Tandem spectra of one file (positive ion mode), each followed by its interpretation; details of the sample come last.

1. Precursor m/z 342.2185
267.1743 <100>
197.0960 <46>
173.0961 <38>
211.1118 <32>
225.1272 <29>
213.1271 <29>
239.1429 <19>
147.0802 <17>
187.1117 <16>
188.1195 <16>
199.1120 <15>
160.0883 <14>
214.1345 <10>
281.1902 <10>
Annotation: Probably not a sample metabolite as such: calcium adduct ion, CaC16H34N2O3+. (p = 0.53). RT = 380 s

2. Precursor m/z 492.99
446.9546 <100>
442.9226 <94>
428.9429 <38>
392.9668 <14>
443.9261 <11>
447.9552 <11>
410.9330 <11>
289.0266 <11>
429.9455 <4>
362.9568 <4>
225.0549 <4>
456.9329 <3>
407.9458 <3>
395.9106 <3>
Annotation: Likely inorganic or metal-containing ion. (p = 0.80). RT = 381 s

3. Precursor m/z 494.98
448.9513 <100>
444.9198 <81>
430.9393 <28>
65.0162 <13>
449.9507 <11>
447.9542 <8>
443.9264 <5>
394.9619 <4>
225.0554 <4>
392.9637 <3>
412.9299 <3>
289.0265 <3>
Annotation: Likely inorganic or metal-containing ion. (p = 0.80). RT = 381 s

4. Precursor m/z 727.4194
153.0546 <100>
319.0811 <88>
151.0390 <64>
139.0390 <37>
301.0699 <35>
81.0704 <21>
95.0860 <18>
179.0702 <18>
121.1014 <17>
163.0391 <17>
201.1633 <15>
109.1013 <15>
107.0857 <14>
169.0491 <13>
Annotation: Small ions: 153.0546 C8H9O3+, 151.0390 C8H7O3+, 139.0390 C7H7O3+, 121.1014 C9H13+, 109.1013 C8H13+, 107.0857 C8H11+, 95.0860 C7H11+, 81.0704 C6H9+. RT = 394 s

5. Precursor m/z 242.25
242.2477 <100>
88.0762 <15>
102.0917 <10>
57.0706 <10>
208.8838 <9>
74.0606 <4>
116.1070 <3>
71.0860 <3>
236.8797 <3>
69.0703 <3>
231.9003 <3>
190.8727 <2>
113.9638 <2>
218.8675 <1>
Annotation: Small ions: 102.0917 C5H12NO+, 88.0762 C4H10NO+, 74.0606 C3H8NO+, 71.0860 C5H11+, 69.0703 C5H9+. RT = 396 s

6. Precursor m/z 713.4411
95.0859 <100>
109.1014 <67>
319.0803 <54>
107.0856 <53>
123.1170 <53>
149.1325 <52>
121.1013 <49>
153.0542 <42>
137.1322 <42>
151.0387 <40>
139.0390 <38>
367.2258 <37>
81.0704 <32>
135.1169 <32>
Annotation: Small ions: 149.1325 C11H17+, 139.0390 C7H7O3+, 137.1322 C10H17+, 135.1169 C10H15+, 123.1170 C9H15+, 121.1013 C9H13+, 109.1014 C8H13+, 107.0856 C8H11+, 95.0859 C7H11+, 81.0704 C6H9+. RT = 400 s

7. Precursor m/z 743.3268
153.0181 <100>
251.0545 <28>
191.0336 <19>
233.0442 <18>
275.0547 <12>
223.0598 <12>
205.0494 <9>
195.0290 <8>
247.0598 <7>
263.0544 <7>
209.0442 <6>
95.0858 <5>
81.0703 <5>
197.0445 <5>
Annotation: Small ions: 95.0858 C7H11+, 81.0703 C6H9+. RT = 409 s

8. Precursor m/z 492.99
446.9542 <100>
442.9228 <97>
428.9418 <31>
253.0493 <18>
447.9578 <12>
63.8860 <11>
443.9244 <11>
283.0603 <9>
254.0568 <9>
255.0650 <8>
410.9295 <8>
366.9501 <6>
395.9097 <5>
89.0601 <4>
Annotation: Likely inorganic or metal-containing ion. (p = 0.80). RT = 411 s

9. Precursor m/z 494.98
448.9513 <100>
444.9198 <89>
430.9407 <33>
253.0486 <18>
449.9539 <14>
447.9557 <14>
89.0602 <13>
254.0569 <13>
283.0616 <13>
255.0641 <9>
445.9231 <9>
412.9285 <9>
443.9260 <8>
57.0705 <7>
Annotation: Likely inorganic or metal-containing ion. (p = 0.80). RT = 412 s

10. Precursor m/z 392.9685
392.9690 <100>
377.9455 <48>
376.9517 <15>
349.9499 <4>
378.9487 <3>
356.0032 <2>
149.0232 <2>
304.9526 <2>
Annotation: Likely inorganic or metal-containing ion. (p = 0.80). RT = 416 s

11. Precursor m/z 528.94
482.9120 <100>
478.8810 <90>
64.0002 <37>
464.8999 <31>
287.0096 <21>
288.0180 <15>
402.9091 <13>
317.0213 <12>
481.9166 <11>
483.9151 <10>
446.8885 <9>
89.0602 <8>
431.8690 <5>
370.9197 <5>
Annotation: Likely inorganic or metal-containing ion. (p = 0.80). RT = 417 s

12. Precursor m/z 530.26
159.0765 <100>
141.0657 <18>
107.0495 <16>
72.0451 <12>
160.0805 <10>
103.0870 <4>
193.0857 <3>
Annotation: Small ions: 159.0765 C6H11N2O3+, 141.0657 C6H9N2O2+, 107.0495 C7H7O+. RT = 438 s

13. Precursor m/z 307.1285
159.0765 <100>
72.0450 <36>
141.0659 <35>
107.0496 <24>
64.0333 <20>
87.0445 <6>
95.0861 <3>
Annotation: Small ions: 159.0765 C6H11N2O3+, 141.0659 C6H9N2O2+, 107.0496 C7H7O+, 87.0445 C4H7O2+, 72.0450 C3H6NO+. RT = 438 s

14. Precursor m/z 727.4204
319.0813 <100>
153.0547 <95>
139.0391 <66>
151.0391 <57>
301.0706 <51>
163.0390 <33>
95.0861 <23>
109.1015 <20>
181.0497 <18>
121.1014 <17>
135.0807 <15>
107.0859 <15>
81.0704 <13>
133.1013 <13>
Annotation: Small ions: 153.0547 C8H9O3+, 139.0391 C7H7O3+, 135.0807 C9H11O+, 133.1013 C10H13+, 121.1014 C9H13+, 109.1015 C8H13+, 107.0859 C8H11+, 95.0861 C7H11+, 81.0704 C6H9+. RT = 441 s

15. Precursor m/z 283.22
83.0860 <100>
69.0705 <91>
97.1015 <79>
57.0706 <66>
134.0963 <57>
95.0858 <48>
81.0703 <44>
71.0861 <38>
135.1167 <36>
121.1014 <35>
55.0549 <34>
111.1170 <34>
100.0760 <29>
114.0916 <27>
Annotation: Small ions: 135.1167 C10H15+, 121.1014 C9H13+, 111.1170 C8H15+, 97.1015 C7H13+, 95.0858 C7H11+, 83.0860 C6H11+, 81.0703 C6H9+, 71.0861 C5H11+, 69.0705 C5H9+. RT = 448 s

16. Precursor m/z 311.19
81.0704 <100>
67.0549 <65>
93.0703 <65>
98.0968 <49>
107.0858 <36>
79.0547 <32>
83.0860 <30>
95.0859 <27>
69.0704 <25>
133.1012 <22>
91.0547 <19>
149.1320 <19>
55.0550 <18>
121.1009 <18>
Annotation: Small ions: 133.1012 C10H13+, 121.1009 C9H13+, 107.0858 C8H11+, 98.0968 C6H12N+, 95.0859 C7H11+, 93.0703 C7H9+, 91.0547 C7H7+, 83.0860 C6H11+, 81.0704 C6H9+, 79.0547 C6H7+, 69.0704 C5H9+, 67.0549 C5H7+. RT = 449 s

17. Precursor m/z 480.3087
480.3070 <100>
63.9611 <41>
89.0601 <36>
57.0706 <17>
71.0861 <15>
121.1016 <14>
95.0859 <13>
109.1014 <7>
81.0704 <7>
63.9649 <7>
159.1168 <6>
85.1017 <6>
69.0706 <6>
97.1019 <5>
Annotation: Small ions: 159.1168 C12H15+, 121.1016 C9H13+, 109.1014 C8H13+, 95.0859 C7H11+, 89.0601 C4H9O2+, 85.1017 C6H13+, 81.0704 C6H9+, 71.0861 C5H11+. RT = 455 s

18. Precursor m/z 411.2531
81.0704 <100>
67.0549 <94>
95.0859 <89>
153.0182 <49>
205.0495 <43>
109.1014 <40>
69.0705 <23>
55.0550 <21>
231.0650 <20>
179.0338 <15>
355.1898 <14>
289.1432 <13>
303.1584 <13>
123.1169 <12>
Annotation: Small ions: 153.0182 C7H5O4+, 123.1169 C9H15+, 109.1014 C8H13+, 95.0859 C7H11+, 81.0704 C6H9+, 69.0705 C5H9+, 67.0549 C5H7+. RT = 456 s

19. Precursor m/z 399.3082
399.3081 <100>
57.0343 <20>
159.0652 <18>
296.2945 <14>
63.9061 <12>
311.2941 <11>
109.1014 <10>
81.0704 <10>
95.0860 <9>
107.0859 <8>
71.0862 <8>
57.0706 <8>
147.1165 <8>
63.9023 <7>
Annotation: Small ions: 159.0652 C7H11O4+, 109.1014 C8H13+, 107.0859 C8H11+, 95.0860 C7H11+, 81.0704 C6H9+, 71.0862 C5H11+. RT = 456 s

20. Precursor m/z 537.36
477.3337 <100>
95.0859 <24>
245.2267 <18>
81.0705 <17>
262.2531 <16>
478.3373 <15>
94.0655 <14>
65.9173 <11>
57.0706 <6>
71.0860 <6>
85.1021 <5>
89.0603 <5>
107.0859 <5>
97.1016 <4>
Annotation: Small ions: 95.0859 C7H11+, 94.0655 C6H8N+, 81.0705 C6H9+, 71.0860 C5H11+. RT = 459 s

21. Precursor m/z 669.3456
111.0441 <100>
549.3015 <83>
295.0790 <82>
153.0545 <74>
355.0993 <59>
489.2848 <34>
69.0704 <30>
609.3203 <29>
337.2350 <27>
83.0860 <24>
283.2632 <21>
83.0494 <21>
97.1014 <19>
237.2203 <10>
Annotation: Small ions: 153.0545 C8H9O3+, 111.0441 C6H7O2+, 97.1014 C7H13+, 83.0860 C6H11+, 83.0494 C5H7O+, 69.0704 C5H9+. RT = 463 s

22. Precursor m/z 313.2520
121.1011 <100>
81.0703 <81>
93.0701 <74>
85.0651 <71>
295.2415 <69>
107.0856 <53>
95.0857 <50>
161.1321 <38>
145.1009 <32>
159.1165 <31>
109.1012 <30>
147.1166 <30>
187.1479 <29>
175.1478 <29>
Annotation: Small ions: 121.1011 C9H13+, 109.1012 C8H13+, 107.0856 C8H11+, 95.0857 C7H11+, 93.0701 C7H9+, 85.0651 C5H9O+, 81.0703 C6H9+. RT = 467 s

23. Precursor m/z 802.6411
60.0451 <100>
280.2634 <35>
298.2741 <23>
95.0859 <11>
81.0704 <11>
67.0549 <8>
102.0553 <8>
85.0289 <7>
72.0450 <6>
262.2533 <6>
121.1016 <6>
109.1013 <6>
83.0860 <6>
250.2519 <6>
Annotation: Small ions: 121.1016 C9H13+, 109.1013 C8H13+, 102.0553 C4H8NO2+, 95.0859 C7H11+, 85.0289 C4H5O2+, 83.0860 C6H11+, 81.0704 C6H9+, 72.0450 C3H6NO+, 67.0549 C5H7+. RT = 471 s

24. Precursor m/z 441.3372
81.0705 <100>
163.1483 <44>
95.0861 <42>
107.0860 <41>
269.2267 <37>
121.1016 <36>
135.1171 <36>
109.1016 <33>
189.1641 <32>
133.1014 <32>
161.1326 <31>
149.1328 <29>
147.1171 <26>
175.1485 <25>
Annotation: Small ions: 163.1483 C12H19+, 161.1326 C12H17+, 149.1328 C11H17+, 147.1171 C11H15+, 135.1171 C10H15+, 133.1014 C10H13+, 121.1016 C9H13+, 109.1016 C8H13+, 107.0860 C8H11+, 95.0861 C7H11+, 81.0705 C6H9+. RT = 477 s

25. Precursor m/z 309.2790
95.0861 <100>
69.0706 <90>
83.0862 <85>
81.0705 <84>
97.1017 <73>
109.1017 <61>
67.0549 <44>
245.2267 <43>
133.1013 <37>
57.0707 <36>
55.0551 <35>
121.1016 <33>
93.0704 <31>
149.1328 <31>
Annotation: Small ions: 149.1328 C11H17+, 121.1016 C9H13+, 109.1017 C8H13+, 97.1017 C7H13+, 95.0861 C7H11+, 93.0704 C7H9+, 81.0705 C6H9+. RT = 501 s

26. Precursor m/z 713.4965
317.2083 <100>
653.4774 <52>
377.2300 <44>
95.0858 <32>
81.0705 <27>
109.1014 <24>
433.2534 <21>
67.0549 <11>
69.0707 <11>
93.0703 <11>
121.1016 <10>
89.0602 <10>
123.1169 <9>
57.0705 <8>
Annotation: Small ions: 123.1169 C9H15+, 121.1016 C9H13+, 109.1014 C8H13+, 95.0858 C7H11+, 93.0703 C7H9+, 89.0602 C4H9O2+, 81.0705 C6H9+. RT = 509 s

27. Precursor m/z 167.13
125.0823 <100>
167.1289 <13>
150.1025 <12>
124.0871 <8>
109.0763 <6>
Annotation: Small ions: 150.1025 C8H12N3+, 125.0823 C5H9N4+, 124.0871 C6H10N3+, 109.0763 C6H9N2+. RT = 553 s

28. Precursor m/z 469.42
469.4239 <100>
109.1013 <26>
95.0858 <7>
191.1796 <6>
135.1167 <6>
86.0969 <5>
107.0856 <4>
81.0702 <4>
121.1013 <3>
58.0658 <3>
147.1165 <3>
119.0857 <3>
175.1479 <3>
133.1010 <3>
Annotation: Small ions: 135.1167 C10H15+, 133.1010 C10H13+, 121.1013 C9H13+, 119.0857 C9H11+, 109.1013 C8H13+, 107.0856 C8H11+, 95.0858 C7H11+, 86.0969 C5H12N+, 81.0702 C6H9+. RT = 555 s

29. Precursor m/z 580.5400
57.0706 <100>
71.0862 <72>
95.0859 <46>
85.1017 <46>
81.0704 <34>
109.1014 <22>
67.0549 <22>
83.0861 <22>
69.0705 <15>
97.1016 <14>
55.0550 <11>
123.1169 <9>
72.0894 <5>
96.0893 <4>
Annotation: Tentative composition C37H71O4+. RT = 579 s

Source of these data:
Sample origin: Euphorbiaceae
MS platform: Q-Exactive Plus
Preparation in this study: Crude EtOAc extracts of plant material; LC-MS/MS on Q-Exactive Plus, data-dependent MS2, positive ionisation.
Sample metadata: method: Q-Exactive Plus, ddMS2, positive mode; extract: ethyl acetate; material: plant crude extract; setting: New Caledonia
Dataset: New Caledonian Euphorbiaceae part2
